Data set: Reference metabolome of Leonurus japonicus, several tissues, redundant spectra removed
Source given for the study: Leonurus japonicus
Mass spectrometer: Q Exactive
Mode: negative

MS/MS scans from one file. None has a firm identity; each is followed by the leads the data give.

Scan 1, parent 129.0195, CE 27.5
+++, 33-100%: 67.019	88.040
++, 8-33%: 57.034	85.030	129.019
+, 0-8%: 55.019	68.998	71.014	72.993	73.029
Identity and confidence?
Composition C5H5O4-; not identified further. Some main peaks are unassigned, so the spectrum may be mixed.

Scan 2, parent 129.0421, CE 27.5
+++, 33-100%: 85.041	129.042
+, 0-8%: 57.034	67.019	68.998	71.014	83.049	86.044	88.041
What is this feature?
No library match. No formula scored well. Small ions: 85.041 C3H5N2O-, 67.019 C4H3O-.

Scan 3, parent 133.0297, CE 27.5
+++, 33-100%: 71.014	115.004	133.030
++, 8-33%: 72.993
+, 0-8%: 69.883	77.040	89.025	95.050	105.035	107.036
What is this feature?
Fragment formulas: 105.035 C7H5O-, 77.040 C6H5-. Ion C8H5O2-, likely [M-H]- of C8H6O2; structure open.

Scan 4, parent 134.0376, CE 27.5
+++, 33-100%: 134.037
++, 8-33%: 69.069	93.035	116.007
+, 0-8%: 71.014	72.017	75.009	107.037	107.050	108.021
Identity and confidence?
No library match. No formula scored well. Small ions: 93.035 C6H5O-. Often a marker: 93.035 (phenolate); isomers are possible.

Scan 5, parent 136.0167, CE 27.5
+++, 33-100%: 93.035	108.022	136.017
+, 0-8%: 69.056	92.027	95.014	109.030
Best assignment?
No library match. No formula scored well. Losses from the precursor: CO to 108.022.

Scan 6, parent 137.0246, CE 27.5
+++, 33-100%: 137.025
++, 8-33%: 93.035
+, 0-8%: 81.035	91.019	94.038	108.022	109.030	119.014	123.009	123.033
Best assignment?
Tentatively 3,4-Dihydroxybenzaldehyde, O=Cc1ccc(O)c(O)c1 or a related isomer (C7H6O3, [M-H]-). Class: Organooxygen compounds.
Chance of each structure for C7H6O3 [M-H]-: 3,4-Dihydroxybenzaldehyde, O=Cc1ccc(O)c(O)c1 37%; 4,5-dihydroxycyclohepta-2,4,6-trien-1-one, O=c1ccc(O)c(O)cc1 7%; 2,3-Dihydroxybenzaldehyde, O=Cc1cccc(O)c1O 7%; 3,4-dihydroxycyclohepta-2,4,6-trien-1-one, O=c1cccc(O)c(O)c1 6%; 3H-1,2-benzodioxol-7-ol, Oc1cccc2c1OOC2 4%; other 39%

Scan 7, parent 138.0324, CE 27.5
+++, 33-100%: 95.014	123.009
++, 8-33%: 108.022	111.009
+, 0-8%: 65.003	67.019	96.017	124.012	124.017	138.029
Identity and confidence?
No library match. Tentative formulas, best first: C3H9NO3P-, score 0.71. If right, neutral C3H10NO3P, [M-H]-.

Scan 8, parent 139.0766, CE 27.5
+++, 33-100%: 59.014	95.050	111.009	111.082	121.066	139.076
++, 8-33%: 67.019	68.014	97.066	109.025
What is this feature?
Composition C8H11O2-; not identified further.
